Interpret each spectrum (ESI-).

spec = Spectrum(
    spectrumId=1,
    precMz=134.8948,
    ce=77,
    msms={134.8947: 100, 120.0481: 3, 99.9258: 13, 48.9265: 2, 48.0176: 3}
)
Reads as inorganic or metal-containing ion. A better scan would help confirm this. (p = 0.78). Elutes at 960 s.

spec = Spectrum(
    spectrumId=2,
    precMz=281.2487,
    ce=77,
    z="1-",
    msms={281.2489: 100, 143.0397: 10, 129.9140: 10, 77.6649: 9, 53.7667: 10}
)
The ion is C18H33O2-. A better scan would help confirm this. Elutes at 960 s.

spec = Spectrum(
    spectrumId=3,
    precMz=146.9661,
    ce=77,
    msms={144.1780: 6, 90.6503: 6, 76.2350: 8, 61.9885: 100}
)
Reads as inorganic or metal-containing ion. A better scan would help confirm this. (p = 0.78). Elutes at 960 s.

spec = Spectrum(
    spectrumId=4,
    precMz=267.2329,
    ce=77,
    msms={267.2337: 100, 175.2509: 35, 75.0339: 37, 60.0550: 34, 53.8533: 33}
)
Tentative composition C17H31O2-. A better scan would help confirm this. Much of the strong signal is not assigned to this ion. Elutes at 960 s.

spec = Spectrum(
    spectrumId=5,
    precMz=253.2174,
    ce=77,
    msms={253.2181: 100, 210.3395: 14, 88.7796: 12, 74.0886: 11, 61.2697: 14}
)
The ion is C16H29O2-. A better scan would help confirm this. The spectrum may be mixed. Elutes at 961 s.

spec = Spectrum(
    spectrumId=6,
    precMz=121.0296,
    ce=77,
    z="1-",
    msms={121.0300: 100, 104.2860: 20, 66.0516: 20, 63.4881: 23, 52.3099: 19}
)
Tentative composition C7H5O2-. A better scan would help confirm this. Elutes at 961 s.

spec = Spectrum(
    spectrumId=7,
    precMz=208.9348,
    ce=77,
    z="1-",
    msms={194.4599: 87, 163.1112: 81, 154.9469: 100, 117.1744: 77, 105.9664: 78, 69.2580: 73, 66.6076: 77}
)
Tentative composition C5H3Cl2N2OS-. A better scan would help confirm this. Much of the strong signal is not assigned to this ion. Elutes at 961 s.

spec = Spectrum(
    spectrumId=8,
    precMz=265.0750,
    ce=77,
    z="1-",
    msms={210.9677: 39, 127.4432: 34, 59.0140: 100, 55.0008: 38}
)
The ion is C10H17O6S-. A better scan would help confirm this. Much of the strong signal is not assigned to this ion. Elutes at 962 s.

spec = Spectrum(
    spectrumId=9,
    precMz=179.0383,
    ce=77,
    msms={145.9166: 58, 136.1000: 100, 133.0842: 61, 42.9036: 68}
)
Tentative composition C6H11O4S-. A better scan would help confirm this. Much of the strong signal is not assigned to this ion. Elutes at 963 s.

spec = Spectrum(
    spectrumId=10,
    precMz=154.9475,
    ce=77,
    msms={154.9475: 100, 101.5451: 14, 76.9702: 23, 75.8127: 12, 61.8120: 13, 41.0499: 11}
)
Tentative composition C2H3O4S2-. A better scan would help confirm this. The spectrum may be mixed. Elutes at 963 s.

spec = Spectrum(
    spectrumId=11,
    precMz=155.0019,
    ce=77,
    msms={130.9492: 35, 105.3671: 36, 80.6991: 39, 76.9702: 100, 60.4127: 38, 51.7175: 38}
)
Tentative composition C3H7O5S-. A better scan would help confirm this. Elutes at 963 s.

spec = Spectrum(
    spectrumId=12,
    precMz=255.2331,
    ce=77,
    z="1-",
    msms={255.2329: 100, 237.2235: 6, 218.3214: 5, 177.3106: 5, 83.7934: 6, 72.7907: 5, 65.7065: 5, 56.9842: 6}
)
The ion is C16H31O2-. A better scan would help confirm this. Elutes at 963 s.

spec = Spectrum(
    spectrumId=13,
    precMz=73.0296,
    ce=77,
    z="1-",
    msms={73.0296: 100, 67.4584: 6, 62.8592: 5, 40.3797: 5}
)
Tentative composition C3H5O2-. A better scan would help confirm this. Elutes at 963 s.

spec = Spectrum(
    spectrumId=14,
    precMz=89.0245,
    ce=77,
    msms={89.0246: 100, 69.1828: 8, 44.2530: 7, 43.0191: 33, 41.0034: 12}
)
The ion is C3H5O3-. (p = 1.00). Elutes at 963 s.
Peak assignments: 41.0034: C2HO-; 43.0191: C2H3O-; 89.0246: C3H5O3- precursor

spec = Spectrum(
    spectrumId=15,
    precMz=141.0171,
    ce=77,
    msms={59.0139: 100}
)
Tentative composition C4H6NaO4-. Another ion of the same compound would help confirm this. (p = 0.88). Elutes at 964 s.
Peak assignments: 59.0139: C2H3O2-

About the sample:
Organism or sample type: Escherichia coli
Mass spectrometer: Thermo Orbitrap Exploris 240
Preparation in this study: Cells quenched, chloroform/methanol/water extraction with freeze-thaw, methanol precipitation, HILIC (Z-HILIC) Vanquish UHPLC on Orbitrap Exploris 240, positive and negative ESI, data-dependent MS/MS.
Time: 2 h
Strain: clinical isolate
Material: bacterial cell pellet
Treatment: untreated growth control
Sample metadata: timepoint: 2h
Study: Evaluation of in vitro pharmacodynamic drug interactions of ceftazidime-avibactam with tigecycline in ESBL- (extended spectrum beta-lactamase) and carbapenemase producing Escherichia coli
